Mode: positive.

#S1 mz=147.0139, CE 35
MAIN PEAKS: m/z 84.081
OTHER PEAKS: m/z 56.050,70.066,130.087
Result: Unassigned. The spectrum may be mixed. Retention 36 s.

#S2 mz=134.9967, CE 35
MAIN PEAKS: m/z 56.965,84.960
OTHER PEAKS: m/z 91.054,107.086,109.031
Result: Probably not a sample metabolite as such: calcium adduct ion, CaC2H7O4+. Confidence 0.65. The spectrum may be mixed. Retention 36 s.

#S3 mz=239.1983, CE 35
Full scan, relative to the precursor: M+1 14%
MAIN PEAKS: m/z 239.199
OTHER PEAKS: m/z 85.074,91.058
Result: Reads as siloxane background ion. This scan alone may not settle the call. Confidence 0.93. Retention 36 s.

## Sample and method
Sample origin: Vibrio cholerae
Acquired on: Thermo Fusion Orbitrap
Run details: strain: N16961 background; method: rp pos; material: bacterial cells; factor: mutanat; sample source: Bacterial origin
Dataset: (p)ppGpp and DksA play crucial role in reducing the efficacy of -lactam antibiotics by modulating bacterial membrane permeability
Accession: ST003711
